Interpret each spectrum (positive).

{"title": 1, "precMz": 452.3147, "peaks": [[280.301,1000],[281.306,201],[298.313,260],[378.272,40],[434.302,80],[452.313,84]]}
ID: A weak lead: LPE O-17:1, C22H46NO6P, [M+H]+. (p = 0.64). It comes off at 414 s.

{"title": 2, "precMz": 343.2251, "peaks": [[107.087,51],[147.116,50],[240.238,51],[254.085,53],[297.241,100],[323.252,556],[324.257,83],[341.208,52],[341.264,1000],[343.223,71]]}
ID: Tentative composition C22H31O3+. May be an in-source fragment. Some main peaks are unassigned, so the spectrum may be mixed. It comes off at 409 s.

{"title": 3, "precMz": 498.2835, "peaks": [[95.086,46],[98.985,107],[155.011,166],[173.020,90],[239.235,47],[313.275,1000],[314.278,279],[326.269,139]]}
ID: Likely the lipid LPS 16:0 (C22H44NO9P, [M+H]+). (p = 0.76). It comes off at 387 s.

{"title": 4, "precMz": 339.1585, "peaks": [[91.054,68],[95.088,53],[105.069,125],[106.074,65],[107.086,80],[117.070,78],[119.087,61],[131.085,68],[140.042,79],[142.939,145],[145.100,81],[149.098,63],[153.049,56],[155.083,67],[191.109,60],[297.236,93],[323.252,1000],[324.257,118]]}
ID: Small ions: 149.098 C10H13O+, 107.086 C8H11+, 91.054 C7H7+. It comes off at 408 s.

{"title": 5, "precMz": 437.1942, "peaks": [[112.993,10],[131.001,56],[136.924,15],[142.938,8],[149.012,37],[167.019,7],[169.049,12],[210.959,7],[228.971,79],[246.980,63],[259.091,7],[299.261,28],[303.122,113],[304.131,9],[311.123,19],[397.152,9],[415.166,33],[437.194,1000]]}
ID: Tentative composition C24H30NaO6+. This scan alone may not settle the call. It comes off at 363 s.

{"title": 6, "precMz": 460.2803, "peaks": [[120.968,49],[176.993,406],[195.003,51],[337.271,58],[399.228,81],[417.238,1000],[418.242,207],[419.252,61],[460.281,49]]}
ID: A weak lead: LPE O-16:1, C21H44NO6P, [M+Na]+. (p = 0.54). It comes off at 401 s.

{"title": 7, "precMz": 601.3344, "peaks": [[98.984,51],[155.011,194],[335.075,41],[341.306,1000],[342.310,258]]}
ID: Likely the lipid LPI 18:0 (C27H53O12P, [M+H]+). (p = 0.78). It comes off at 420 s.

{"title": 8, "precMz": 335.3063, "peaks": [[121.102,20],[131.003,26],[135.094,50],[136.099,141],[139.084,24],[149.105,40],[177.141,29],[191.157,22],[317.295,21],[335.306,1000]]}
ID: Losses from the precursor: H2O to 317.295. Small ions: 121.102 C9H13+. It comes off at 419 s.

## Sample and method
Sample origin: Homo sapiens
MS platform: maXis
Run details: extract: methanol; material: saliva; treatment: before tooth brushing; time: time point 1; method: Vials
Title: SEED - Saliva Metabolomics
